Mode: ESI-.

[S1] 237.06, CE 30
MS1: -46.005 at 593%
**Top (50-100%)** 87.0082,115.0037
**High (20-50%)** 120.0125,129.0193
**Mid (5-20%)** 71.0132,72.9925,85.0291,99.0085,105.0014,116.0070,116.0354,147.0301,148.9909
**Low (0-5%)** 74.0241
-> Low-mass fragments fit 147.0301 C5H7O5-, 129.0193 C5H5O4-, 116.0354 C4H6NO3-, 115.0037 C4H3O4-, 99.0085 C4H3O3-, 87.0082 C3H3O3-, 85.0291 C4H5O2-, 72.9925 C2HO3-. Elutes at 54 s.

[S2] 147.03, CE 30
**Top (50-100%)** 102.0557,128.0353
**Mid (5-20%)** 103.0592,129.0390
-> No confident match or formula. The spectrum may be mixed. Elutes at 54 s.

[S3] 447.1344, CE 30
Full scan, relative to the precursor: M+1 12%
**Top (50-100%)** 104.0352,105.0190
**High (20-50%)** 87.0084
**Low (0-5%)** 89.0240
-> Low-mass fragments fit 105.0190 C3H5O4-, 104.0352 C3H6NO3-, 87.0084 C3H3O3-. Elutes at 56 s.

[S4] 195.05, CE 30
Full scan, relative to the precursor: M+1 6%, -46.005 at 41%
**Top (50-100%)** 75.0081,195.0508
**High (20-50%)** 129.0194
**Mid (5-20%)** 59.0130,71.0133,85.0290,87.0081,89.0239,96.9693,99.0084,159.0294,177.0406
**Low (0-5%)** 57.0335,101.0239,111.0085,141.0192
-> Low-mass fragments fit 129.0194 C5H5O4-, 101.0239 C4H5O3-, 89.0239 C3H5O3-, 85.0290 C4H5O2-, 71.0133 C3H3O2-. Possible markers: 89.0239 (lactate). Elutes at 51 s.

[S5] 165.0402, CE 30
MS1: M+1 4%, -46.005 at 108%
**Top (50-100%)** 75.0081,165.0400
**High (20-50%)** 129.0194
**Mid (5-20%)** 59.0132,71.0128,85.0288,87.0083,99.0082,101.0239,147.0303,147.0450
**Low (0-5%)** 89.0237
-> Low-mass fragments fit 101.0239 C4H5O3-, 99.0082 C4H3O3-, 87.0083 C3H3O3-. Elutes at 52 s.

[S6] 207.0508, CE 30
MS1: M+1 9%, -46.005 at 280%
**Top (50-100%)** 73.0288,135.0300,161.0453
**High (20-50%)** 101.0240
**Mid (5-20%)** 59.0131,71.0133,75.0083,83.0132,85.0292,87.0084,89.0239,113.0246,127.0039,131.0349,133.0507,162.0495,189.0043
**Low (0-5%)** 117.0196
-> Low-mass fragments fit 161.0453 C6H9O5-, 133.0507 C5H9O4-, 131.0349 C5H7O4-, 113.0246 C5H5O3-, 101.0240 C4H5O3-, 89.0239 C3H5O3-, 87.0084 C3H3O3-, 85.0292 C4H5O2-, 83.0132 C4H3O2-, 75.0083 C2H3O3-, 71.0133 C3H3O2-. Possible markers: 161.0453 (hexose fragment). Elutes at 55 s.

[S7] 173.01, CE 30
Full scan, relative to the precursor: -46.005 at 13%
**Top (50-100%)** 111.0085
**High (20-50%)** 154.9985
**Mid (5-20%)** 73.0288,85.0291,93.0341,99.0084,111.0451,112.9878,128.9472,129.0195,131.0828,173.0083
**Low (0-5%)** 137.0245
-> Low-mass fragments fit 129.0195 C5H5O4-, 111.0085 C5H3O3-, 99.0084 C4H3O3-, 93.0341 C6H5O-, 85.0291 C4H5O2-. Elutes at 62 s.

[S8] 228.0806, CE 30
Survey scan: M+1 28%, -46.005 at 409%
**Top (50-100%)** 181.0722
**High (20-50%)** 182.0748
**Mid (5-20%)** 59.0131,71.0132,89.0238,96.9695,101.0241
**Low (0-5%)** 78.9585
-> No confident match or formula. Elutes at 52 s.

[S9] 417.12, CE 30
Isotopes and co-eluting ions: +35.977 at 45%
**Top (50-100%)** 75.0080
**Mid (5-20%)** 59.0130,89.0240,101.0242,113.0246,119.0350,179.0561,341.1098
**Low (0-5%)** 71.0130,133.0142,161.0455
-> Low-mass fragments fit 119.0350 C4H7O4-, 113.0246 C5H5O3-, 101.0242 C4H5O3-, 89.0240 C3H5O3-. Possible markers: 89.0240 (lactate). Elutes at 63 s.

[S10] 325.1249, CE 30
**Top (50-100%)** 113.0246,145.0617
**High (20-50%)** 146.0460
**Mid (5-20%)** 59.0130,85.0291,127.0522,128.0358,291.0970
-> Low-mass fragments fit 146.0460 C5H8NO4-, 145.0617 C5H9N2O3-, 113.0246 C5H5O3-, 85.0291 C4H5O2-. Possible markers: 113.0246 (hexuronic acid or hexose fragment). Elutes at 52 s.

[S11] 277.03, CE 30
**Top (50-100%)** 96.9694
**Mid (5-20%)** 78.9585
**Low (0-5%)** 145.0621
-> Not annotated. Elutes at 51 s.

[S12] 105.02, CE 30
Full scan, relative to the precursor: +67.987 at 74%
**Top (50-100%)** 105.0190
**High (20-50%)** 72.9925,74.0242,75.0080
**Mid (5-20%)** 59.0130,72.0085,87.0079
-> Not annotated. Elutes at 62 s.

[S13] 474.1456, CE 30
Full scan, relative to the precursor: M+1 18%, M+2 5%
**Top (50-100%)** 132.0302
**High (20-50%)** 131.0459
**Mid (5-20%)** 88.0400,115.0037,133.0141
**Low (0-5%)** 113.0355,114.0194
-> Low-mass fragments fit 115.0037 C4H3O4-, 88.0400 C3H6NO2-. Elutes at 56 s.

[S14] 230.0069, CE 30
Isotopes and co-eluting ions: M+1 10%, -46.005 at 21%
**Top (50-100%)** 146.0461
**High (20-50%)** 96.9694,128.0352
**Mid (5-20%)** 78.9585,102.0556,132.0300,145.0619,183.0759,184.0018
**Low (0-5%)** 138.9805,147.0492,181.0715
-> Low-mass fragments fit 146.0461 C5H8NO4-. Elutes at 51 s.

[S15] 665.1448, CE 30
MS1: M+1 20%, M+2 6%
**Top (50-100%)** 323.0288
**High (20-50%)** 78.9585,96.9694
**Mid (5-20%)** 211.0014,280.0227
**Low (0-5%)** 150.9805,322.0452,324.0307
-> Unknown. Elutes at 59 s.

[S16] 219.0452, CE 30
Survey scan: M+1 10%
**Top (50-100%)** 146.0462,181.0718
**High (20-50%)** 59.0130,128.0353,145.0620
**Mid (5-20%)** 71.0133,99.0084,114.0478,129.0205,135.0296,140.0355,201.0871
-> Low-mass fragments fit 145.0620 C5H9N2O3-, 140.0355 C6H6NO3-, 128.0353 C5H6NO3-, 99.0084 C4H3O3-, 71.0133 C3H3O2-. Elutes at 55 s.

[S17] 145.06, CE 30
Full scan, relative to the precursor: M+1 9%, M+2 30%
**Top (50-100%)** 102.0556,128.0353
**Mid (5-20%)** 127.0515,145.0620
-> Low-mass fragments fit 128.0353 C5H6NO3-, 102.0556 C4H8NO2-. Elutes at 55 s.

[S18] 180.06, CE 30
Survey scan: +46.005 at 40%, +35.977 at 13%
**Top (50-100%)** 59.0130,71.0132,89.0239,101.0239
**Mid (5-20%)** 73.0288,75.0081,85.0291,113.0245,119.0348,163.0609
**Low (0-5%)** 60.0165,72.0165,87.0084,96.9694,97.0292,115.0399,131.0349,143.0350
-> Low-mass fragments fit 75.0081 C2H3O3-. Elutes at 55 s.

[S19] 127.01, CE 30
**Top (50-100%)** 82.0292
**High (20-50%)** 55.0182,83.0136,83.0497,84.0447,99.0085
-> Low-mass fragments fit 82.0292 C4H4NO-. Elutes at 54 s.

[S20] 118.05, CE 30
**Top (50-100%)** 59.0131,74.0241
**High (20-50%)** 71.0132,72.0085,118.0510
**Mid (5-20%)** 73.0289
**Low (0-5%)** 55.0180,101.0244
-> Low-mass fragments fit 74.0241 C2H4NO2-, 72.0085 C2H2NO2-. Possible markers: 74.0241 (glycinate). Elutes at 53 s.

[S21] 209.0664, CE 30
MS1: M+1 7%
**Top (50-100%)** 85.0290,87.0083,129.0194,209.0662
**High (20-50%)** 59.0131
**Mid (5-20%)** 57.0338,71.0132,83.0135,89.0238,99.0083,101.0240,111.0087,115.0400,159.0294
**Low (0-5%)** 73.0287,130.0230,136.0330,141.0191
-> Low-mass fragments fit 115.0400 C5H7O3-, 101.0240 C4H5O3-, 89.0238 C3H5O3-, 87.0083 C3H3O3-, 85.0290 C4H5O2-. Possible markers: 89.0238 (lactate). Elutes at 53 s.

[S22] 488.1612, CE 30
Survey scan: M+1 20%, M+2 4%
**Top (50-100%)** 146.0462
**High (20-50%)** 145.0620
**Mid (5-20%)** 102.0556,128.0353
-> Low-mass fragments fit 145.0620 C5H9N2O3-, 128.0353 C5H6NO3-, 102.0556 C4H8NO2-. Elutes at 55 s.

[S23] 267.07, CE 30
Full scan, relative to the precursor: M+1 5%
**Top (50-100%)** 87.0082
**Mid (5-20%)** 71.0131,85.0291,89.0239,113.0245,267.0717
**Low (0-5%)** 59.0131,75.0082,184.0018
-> Low-mass fragments fit 113.0245 C5H5O3-, 89.0239 C3H5O3-, 87.0082 C3H3O3-, 85.0291 C4H5O2-. Possible markers: 113.0245 (hexuronic acid or hexose fragment). Elutes at 55 s.

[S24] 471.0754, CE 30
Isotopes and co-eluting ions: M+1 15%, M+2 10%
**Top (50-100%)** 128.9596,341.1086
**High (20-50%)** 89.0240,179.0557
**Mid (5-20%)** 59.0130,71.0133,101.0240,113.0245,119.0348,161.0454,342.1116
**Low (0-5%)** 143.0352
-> Low-mass fragments fit 161.0454 C6H9O5-, 119.0348 C4H7O4-, 113.0245 C5H5O3-, 101.0240 C4H5O3-, 89.0240 C3H5O3-, 71.0133 C3H3O2-. Possible markers: 89.0240 (lactate). Elutes at 56 s.

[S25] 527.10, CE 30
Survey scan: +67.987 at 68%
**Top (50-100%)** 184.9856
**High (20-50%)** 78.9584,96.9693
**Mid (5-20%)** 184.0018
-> Reads as inorganic or metal-containing ion. Elutes at 62 s.

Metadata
Organism or sample type: Zea mays
Acquired on: Thermo Q Exactive Orbitrap
Preparation in this study: Reversed phase LC on ACE Excel 2 C18-PFP column (100 x 2.1 mm, 2 um), Thermo Q Exactive Orbitrap, positive and negative mode.
This injection: time: 16 days after pollination; method: negative mode; material: Maize kernel; treatment: control temperature (normal day / normal night); chromatography: Reversed phase; ACE Excel 2 C18-PFP (100 x 2.1mm, 2um)
Title: 2014 Biotron Experiment Metabolites
